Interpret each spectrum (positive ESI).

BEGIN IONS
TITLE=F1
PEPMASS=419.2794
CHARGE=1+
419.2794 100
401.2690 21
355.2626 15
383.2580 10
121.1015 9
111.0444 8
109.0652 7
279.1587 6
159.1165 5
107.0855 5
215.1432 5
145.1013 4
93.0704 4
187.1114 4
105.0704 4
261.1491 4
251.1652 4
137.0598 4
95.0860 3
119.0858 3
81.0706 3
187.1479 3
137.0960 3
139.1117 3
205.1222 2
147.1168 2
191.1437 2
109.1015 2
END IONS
Low-mass fragments fit 147.1168 C11H15+, 145.1013 C11H13+, 139.1117 C9H15O+, 137.0960 C9H13O+, 121.1015 C9H13+, 119.0858 C9H11+, 111.0444 C6H7O2+, 109.1015 C8H13+, 109.0652 C7H9O+, 107.0855 C8H11+, 105.0704 C8H9+, 95.0860 C7H11+, 93.0704 C7H9+. RT = 3.1 min

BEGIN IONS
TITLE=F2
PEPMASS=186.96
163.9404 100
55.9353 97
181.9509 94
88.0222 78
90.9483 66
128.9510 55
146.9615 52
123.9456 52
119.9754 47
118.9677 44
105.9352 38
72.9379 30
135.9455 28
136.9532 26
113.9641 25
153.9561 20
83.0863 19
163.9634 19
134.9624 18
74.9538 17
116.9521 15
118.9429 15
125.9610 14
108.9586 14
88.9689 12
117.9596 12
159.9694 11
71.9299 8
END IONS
Reads as inorganic or metal-containing ion. RT = 3.1 min

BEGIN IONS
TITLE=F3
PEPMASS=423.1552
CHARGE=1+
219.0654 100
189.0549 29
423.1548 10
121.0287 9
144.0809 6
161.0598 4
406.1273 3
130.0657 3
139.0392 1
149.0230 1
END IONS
Low-mass fragments fit 144.0809 C10H10N+. RT = 3.1 min

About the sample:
Sample origin: Botrytis cinerea
Instrument: Q Exactive Plus
Preparation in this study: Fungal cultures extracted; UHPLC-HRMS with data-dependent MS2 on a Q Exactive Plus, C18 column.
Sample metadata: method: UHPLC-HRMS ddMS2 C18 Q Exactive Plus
Dataset: environmental fungi dataset 01
Keywords: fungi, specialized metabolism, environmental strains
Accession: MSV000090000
